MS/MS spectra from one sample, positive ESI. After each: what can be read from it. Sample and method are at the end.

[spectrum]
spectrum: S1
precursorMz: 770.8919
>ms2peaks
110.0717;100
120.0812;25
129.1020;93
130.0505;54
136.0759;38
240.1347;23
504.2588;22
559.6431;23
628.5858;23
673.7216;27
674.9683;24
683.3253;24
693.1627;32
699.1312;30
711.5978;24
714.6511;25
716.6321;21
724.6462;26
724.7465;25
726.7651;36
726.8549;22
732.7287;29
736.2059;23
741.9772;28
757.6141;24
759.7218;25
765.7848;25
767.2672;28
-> Small ions: 130.0505 C5H8NO3+, 120.0812 C8H10N+, 110.0717 C5H8N3+. The spectrum may be mixed. Eluted at 853 s. Collision energy 15.

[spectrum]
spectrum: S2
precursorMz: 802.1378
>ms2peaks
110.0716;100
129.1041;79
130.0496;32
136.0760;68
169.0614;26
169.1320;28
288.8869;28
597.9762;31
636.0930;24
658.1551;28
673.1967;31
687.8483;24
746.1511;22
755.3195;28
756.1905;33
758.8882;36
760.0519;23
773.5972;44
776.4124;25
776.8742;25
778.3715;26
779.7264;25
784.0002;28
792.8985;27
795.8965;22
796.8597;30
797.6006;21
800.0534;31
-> Small ions: 169.0614 C7H9N2O3+, 110.0716 C5H8N3+. The spectrum may be mixed. Eluted at 855 s. Collision energy 15.

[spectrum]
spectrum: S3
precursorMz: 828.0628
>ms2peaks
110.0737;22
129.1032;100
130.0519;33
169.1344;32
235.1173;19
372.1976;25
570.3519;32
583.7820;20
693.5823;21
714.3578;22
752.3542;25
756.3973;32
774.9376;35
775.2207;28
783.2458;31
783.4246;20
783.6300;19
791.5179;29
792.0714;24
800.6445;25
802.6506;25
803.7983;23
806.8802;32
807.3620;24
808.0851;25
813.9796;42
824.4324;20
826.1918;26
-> Small ions: 169.1344 C9H17N2O+, 129.1032 C6H13N2O+. The spectrum may be mixed. Eluted at 850 s. Collision energy 15.

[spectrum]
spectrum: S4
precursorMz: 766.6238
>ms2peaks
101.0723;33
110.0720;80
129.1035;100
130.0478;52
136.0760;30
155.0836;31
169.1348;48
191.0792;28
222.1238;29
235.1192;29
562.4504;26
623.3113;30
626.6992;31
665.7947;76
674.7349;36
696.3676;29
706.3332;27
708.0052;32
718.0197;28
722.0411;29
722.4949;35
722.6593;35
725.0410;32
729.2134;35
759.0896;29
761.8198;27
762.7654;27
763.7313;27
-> Small ions: 169.1348 C9H17N2O+, 129.1035 C6H13N2O+, 101.0723 C4H9N2O+. The spectrum may be mixed. Eluted at 853 s. Collision energy 15.

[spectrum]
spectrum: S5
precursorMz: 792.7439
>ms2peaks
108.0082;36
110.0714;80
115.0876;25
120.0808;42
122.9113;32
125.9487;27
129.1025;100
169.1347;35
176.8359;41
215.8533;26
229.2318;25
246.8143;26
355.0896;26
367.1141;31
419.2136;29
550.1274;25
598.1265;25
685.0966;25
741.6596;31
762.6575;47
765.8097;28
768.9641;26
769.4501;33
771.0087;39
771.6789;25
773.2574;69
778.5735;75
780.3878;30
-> Small ions: 169.1347 C9H17N2O+, 120.0808 C8H10N+, 115.0876 C5H11N2O+, 110.0714 C5H8N3+. The spectrum may be mixed. Eluted at 852 s. Collision energy 15.

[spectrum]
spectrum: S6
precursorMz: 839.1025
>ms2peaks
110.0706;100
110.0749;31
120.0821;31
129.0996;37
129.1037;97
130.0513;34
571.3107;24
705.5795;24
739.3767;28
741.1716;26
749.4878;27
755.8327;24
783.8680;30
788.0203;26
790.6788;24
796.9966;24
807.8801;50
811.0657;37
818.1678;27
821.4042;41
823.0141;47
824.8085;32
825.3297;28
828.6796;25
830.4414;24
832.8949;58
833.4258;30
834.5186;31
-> Small ions: 130.0513 C5H8NO3+, 120.0821 C8H10N+. The spectrum may be mixed. Eluted at 857 s. Collision energy 15.

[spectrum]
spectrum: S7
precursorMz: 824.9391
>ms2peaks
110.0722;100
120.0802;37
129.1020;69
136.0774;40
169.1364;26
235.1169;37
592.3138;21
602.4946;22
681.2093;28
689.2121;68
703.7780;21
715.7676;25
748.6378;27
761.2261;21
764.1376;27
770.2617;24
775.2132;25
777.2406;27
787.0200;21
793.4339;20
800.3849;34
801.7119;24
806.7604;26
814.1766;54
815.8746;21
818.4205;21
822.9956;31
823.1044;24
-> Unknown. The spectrum may be mixed. Eluted at 858 s. Collision energy 15.

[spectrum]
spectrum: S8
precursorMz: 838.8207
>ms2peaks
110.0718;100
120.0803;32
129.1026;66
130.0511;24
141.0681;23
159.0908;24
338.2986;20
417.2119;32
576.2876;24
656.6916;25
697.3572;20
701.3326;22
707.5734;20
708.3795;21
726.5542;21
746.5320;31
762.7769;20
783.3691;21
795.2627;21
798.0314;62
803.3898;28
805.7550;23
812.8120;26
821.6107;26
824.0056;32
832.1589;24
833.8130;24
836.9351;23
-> Small ions: 130.0511 C5H8NO3+, 110.0718 C5H8N3+. The spectrum may be mixed. Eluted at 862 s. Collision energy 15.

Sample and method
Instrument: Waters SYNAPT G2-S
